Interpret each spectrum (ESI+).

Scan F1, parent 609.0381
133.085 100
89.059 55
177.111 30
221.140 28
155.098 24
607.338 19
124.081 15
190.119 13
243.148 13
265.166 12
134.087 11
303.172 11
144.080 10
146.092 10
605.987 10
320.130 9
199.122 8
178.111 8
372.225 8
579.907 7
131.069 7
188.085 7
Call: Low-mass fragments fit 144.080 C10H10N+, 89.059 C4H9O2+. Often a marker: 89.059 (polyethylene glycol unit); isomers are possible. Observed at 4.0 min.

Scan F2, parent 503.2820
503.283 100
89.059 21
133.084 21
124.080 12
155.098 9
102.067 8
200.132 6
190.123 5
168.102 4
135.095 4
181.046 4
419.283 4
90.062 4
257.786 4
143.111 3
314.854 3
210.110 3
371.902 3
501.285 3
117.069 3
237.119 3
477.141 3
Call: Ion formula probably C23H44NaO10+. This ion alone may not settle the call. Observed at 4.1 min.

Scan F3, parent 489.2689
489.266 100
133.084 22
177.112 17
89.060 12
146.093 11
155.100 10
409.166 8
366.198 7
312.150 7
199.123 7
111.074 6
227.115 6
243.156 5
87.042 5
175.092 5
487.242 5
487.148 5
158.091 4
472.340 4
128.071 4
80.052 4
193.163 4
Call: Ion formula probably C24H41O10+. Observed at 4.1 min.

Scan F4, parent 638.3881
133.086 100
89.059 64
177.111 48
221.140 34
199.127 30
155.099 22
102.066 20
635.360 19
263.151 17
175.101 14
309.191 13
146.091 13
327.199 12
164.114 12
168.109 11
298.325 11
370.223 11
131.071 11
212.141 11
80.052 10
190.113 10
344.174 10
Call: Low-mass fragments fit 146.091 C5H12N3O2+, 131.071 C6H11O3+, 89.059 C4H9O2+. Often a marker: 89.059 (polyethylene glycol unit); isomers are possible. Observed at 4.0 min.

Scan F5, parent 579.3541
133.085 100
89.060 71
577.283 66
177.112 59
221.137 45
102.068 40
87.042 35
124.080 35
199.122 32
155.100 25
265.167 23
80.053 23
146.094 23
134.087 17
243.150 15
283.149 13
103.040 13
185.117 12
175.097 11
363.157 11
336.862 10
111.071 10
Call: Ion formula probably C32H51O9+. A better scan would help confirm this. (p = 0.82). Observed at 4.0 min.
Annotated peaks: 283.149 C22H19+; 185.117 C10H17O3+

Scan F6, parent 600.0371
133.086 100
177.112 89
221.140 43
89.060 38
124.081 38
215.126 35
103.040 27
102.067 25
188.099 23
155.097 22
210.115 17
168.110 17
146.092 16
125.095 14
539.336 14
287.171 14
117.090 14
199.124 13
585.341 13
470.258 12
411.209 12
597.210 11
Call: Low-mass fragments fit 133.086 C6H13O3+, 89.060 C4H9O2+. Often a marker: 133.086 (polyethylene glycol unit), 89.060 (polyethylene glycol unit); isomers are possible. Observed at 4.0 min.

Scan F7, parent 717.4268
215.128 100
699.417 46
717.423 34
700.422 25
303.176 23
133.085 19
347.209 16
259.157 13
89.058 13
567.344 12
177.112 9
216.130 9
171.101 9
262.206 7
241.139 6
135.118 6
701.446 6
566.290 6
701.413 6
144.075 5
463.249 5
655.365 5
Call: Likely formula C33H64O16 ([M+H]+, ion C33H65O16+). A better scan would help confirm this. (p = 0.79). Observed at 4.1 min.
Annotated peaks: 717.423 C33H65O16+ precursor; 699.417 C33H63O15+ (loss of H2O); 215.128 C11H19O4+; 171.101 C9H15O3+; 133.085 C6H13O3+

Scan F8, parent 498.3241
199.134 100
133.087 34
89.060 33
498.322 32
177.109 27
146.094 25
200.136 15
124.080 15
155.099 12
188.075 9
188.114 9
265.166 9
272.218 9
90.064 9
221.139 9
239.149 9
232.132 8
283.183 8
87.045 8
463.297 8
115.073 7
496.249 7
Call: Ion formula probably C23H48NO10+. A better scan would help confirm this. (p = 0.69). Observed at 4.1 min.
Annotated peaks: 498.322 C23H48NO10+ precursor; 265.166 C12H25O6+; 239.149 C10H23O6+; 232.132 C14H18NO2+; 221.139 C10H21O5+; 199.134 C14H17N+•; 89.060 C4H9O2+

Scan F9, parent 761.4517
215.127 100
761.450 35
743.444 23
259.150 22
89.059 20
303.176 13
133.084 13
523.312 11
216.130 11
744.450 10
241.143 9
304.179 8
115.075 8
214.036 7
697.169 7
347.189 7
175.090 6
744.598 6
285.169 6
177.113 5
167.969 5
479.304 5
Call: Likely formula C35H68O17 ([M+H]+, ion C35H69O17+). A better scan would help confirm this. (p = 0.85). Observed at 4.1 min.
Annotated peaks: 761.450 C35H69O17+ precursor; 743.444 C35H67O16+ (loss of H2O); 523.312 C25H47O11+; 303.176 C22H23O+; 285.169 C15H25O5+; 241.143 C13H21O4+; 215.127 C11H19O4+; 115.075 C6H11O2+; 89.059 C4H9O2+
Ranked candidates for C35H68O17 [M+H]+: O=C(O)CCCCCCCC(=O)OCCOCCOCCOCCOCCOCCOCCOCCOCCOCCOCCOCCOCCO (in silico) 0.15; not listed 0.85

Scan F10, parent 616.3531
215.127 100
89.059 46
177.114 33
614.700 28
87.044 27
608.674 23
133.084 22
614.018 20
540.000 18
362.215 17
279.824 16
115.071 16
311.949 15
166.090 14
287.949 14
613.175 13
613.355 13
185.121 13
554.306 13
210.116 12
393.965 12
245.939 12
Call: Low-mass fragments fit 89.059 C4H9O2+, 87.044 C4H7O2+. Often a marker: 89.059 (polyethylene glycol unit); isomers are possible. Observed at 4.0 min.

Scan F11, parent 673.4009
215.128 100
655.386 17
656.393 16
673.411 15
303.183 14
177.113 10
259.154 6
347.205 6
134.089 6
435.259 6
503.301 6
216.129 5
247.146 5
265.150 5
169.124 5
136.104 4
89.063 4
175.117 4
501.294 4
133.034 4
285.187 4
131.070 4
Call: Ion formula probably C31H61O15+. A better scan would help confirm this. (p = 0.81). Observed at 4.0 min.
Annotated peaks: 655.386 C31H59O14+ (loss of H2O); 435.259 C21H39O9+; 347.205 C17H31O7+; 259.154 C13H23O5+; 215.128 C11H19O4+; 131.070 C6H11O3+
Ranked candidates for C31H60O15 [M+H]+: C#CCOCCOCCOCCOCCOCCOCCOCCOCCOCCOCCOCCOCCOCCOCCO 0.10; not listed 0.90

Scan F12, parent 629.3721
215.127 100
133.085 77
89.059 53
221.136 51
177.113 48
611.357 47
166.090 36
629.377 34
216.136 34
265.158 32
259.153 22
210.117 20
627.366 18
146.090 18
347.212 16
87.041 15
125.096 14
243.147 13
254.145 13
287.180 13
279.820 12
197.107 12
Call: Ion formula probably C29H57O14+. A better scan would help confirm this. Observed at 4.0 min.

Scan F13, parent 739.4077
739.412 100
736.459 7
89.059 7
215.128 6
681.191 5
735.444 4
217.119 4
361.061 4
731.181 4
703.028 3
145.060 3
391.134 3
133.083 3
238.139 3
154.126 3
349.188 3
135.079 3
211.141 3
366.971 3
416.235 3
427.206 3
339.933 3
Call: Ion formula C33H64NaO16+; adduct and structure open. This ion alone may not settle the call. Observed at 4.1 min.

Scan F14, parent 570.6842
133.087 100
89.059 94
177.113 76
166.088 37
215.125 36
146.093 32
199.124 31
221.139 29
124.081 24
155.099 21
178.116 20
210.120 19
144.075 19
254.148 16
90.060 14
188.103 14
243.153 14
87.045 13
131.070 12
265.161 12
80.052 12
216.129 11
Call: Low-mass fragments fit 89.059 C4H9O2+. Often a marker: 89.059 (polyethylene glycol unit); isomers are possible. Observed at 4.0 min.

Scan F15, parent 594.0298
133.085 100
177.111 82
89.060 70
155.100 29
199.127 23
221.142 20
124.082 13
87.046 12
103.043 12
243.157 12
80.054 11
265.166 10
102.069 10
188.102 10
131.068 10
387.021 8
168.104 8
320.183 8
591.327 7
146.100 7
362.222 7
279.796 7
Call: Low-mass fragments fit 89.060 C4H9O2+. Often a marker: 89.060 (polyethylene glycol unit); isomers are possible. Observed at 4.0 min.

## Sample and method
Source: Homo sapiens
Instrument: maXis
Study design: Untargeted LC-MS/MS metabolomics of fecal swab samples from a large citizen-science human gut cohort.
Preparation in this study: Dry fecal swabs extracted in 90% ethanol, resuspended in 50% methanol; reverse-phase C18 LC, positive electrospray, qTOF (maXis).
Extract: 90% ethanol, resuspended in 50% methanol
Material: feces
Clinical group: unhealthy (not otherwise specified)
Project: AmericanGut3K dataset
